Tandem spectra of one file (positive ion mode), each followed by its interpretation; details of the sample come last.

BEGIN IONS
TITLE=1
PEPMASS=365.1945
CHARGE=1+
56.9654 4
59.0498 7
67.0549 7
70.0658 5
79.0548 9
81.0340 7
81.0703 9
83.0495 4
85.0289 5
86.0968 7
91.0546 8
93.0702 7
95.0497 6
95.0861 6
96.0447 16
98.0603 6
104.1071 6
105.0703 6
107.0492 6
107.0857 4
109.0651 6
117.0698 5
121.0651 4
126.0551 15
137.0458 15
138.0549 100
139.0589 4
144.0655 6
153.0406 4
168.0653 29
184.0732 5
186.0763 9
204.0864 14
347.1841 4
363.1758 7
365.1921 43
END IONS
The ion is C20H29O6+. This scan alone may not settle the call. Some main peaks are unassigned, so the spectrum may be mixed. RT = 2.5 min

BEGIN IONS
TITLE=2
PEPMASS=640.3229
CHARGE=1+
55.0550 3
56.0501 4 C3H6N+
60.0814 6 C3H10N+
67.0548 3
69.0705 2
70.0657 20 C4H8N+
71.0735 6
72.0813 10 C4H10N+
74.0606 2
79.0548 4
84.0448 7 C4H6NO+
84.0812 17 C5H10N+
86.0969 46 C5H12N+
87.1000 3
91.0546 5 C7H7+
93.0703 3
104.1073 100 C5H14NO+
105.0700 2
105.1105 5
110.0715 7
120.0809 7 C8H10N+
124.9998 4
129.1023 9
136.0757 4 C8H10NO+
146.9816 8 C2H5NaO4P+
184.0734 17
455.2387 3
457.2554 11
458.2589 4
579.2316 9
580.2346 5
581.2477 27 C27H43NaO10P+
582.2524 7
638.2966 3
640.3214 10 C30H52NNaO10P+ (precursor)
END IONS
Tentative composition C30H52NNaO10P+. This ion alone may not settle the call. RT = 2.5 min

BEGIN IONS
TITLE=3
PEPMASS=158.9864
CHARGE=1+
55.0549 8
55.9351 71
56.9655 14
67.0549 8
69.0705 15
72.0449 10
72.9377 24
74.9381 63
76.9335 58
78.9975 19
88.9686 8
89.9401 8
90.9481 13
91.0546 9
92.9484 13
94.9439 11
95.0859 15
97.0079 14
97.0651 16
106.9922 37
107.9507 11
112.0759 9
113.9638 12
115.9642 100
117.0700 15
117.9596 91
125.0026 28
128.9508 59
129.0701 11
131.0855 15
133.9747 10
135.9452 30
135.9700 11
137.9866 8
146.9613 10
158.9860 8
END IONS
Likely inorganic or metal-containing ion. RT = 2.5 min

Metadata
Mass spectrometer: Q Exactive
Preparation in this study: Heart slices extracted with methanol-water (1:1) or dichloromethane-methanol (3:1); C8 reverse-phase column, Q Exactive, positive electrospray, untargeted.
Sample metadata: run type: pooled QC; method: C8 column, positive mode, Q Exactive
Study: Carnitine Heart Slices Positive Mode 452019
